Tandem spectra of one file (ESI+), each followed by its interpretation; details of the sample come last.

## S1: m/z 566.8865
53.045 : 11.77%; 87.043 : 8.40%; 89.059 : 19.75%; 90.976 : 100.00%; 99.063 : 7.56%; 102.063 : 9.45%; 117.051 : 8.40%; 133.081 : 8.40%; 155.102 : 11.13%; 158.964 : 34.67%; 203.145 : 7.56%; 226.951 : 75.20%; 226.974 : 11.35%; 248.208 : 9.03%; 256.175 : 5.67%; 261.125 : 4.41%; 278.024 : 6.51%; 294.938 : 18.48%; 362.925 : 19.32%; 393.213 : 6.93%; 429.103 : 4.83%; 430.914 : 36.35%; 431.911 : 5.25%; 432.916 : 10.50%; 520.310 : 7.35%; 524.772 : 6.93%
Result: Reads as inorganic or metal-containing ion. Estimated probability 0.80. It comes off at 1655 s.

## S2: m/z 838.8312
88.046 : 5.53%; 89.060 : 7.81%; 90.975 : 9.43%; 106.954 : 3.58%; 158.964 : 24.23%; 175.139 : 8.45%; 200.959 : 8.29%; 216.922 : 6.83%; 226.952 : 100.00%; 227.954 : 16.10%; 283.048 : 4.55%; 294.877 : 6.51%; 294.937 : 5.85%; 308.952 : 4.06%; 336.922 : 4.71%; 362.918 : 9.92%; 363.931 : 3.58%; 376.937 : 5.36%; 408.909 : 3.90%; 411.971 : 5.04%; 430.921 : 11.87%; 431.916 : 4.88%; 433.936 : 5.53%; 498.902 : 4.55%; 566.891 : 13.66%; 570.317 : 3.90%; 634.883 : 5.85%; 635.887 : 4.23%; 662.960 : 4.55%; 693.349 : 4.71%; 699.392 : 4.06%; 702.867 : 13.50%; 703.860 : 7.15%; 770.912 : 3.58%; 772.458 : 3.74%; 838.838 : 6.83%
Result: Reads as salt cluster ion (C12H8O20F6Na11+). A better scan would help confirm this. Estimated probability 0.75. It comes off at 1655 s.

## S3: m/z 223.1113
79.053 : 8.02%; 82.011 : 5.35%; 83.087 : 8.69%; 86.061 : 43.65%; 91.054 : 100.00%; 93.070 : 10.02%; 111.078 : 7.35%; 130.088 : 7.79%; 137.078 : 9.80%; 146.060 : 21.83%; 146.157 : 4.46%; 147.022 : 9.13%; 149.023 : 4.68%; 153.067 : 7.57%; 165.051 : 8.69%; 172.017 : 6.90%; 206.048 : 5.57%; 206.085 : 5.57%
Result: By mass alone: 91.054 C7H7+, 86.061 C4H8NO+. Often a marker: 91.054 (benzyl or tropylium); isomers are possible. It comes off at 1660 s.

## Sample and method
Species: Nepenthes x ventrata
Instrument: Bruker Daltonics maXis series
Study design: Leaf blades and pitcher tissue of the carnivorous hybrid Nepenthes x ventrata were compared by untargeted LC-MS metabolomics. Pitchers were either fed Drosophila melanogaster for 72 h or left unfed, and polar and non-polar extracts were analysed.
Extract: non-polar (MTBE)
Material: pitcher tissue
Treatment: untreated (no prey)
Time: 72 h
Method: diluted 1:10 injection, positive mode
Dataset: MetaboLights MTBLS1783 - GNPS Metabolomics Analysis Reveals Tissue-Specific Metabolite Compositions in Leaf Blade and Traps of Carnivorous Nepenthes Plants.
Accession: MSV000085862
